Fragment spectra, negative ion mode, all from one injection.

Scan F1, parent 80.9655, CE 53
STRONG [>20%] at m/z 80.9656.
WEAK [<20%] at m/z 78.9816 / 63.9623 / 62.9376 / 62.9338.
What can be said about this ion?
Likely inorganic or metal-containing ion. Estimated probability 0.65. RT = 8.0 min

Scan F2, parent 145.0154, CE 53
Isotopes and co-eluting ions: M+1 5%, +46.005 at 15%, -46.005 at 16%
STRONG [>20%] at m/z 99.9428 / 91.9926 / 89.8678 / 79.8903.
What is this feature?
Likely inorganic or metal-containing ion. Estimated probability 0.65. RT = 8.4 min

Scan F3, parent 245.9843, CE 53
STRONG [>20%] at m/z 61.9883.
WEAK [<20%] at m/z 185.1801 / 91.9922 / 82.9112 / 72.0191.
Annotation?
Tentative formulas, best first: C4H9NO7PS- 0.33. RT = 8.7 min

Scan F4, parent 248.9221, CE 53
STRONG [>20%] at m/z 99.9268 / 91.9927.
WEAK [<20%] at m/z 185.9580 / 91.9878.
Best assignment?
Likely inorganic or metal-containing ion. Estimated probability 0.65. RT = 9.8 min

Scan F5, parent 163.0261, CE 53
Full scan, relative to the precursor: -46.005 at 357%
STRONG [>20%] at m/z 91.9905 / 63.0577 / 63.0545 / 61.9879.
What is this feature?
Ion formula C6H3N4O2-; adduct and structure open. RT = 10.6 min

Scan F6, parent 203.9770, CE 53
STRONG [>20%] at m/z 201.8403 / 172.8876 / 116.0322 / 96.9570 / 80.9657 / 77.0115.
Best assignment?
Likely inorganic or metal-containing ion. Estimated probability 0.65. RT = 11.9 min

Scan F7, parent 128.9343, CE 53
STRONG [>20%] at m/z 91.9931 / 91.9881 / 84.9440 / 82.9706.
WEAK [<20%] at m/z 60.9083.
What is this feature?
Likely inorganic or metal-containing ion. Estimated probability 0.65. The spectrum may be mixed. RT = 12.0 min

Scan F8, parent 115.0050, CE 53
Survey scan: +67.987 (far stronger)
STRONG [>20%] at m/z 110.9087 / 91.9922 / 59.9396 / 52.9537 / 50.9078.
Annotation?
Likely inorganic or metal-containing ion. Estimated probability 0.65. RT = 13.0 min

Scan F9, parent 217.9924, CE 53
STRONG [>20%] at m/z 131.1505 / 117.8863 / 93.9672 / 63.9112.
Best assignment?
Likely inorganic or metal-containing ion. Estimated probability 0.65. RT = 13.2 min

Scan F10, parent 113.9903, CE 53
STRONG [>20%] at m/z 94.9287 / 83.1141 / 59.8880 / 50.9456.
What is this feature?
Likely inorganic or metal-containing ion. Estimated probability 0.65. RT = 14.9 min

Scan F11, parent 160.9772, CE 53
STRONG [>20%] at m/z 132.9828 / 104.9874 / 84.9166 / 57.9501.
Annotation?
Likely inorganic or metal-containing ion. Estimated probability 0.65. The spectrum may be mixed. RT = 16.0 min

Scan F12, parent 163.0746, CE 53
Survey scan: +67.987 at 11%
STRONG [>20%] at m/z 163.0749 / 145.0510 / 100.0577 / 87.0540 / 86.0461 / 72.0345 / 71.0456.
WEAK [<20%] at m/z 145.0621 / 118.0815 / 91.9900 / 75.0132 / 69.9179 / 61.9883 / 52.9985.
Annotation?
Unassigned. RT = 16.1 min

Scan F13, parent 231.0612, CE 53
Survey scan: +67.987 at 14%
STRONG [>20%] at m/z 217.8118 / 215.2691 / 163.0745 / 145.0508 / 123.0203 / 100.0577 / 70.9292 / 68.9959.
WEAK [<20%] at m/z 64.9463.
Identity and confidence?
No annotation. RT = 16.1 min

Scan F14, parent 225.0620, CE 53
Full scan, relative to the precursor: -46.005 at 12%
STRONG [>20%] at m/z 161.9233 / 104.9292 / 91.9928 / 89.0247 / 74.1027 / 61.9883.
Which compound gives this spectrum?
Ion formula probably C7H13O8-. Another ion of the same compound would help confirm this. Much of the strong signal is not assigned to this ion. RT = 16.7 min

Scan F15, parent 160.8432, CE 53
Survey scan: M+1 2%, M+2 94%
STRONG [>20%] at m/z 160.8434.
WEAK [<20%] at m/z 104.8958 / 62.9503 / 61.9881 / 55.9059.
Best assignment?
Likely inorganic or metal-containing ion. Estimated probability 0.65. RT = 21.4 min

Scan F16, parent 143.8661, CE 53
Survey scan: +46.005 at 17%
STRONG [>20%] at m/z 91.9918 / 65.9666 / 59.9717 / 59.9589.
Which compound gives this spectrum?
Likely inorganic or metal-containing ion. Estimated probability 0.65. RT = 25.5 min

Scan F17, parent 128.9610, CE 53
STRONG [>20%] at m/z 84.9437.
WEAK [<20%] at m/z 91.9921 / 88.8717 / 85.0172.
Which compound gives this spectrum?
Likely inorganic or metal-containing ion. Estimated probability 0.65. The spectrum may be mixed. RT = 30.1 min

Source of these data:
Acquired on: Thermo Q Exactive Orbitrap
Run type: pooled QC
Sample: treatment group: Quality Control; material: Duodenum; sample source: Quality Control; chromatography: HILIC; Merck SeQuant ZIC-HILIC (150 x 2.1 mm, 5 µm)
Study: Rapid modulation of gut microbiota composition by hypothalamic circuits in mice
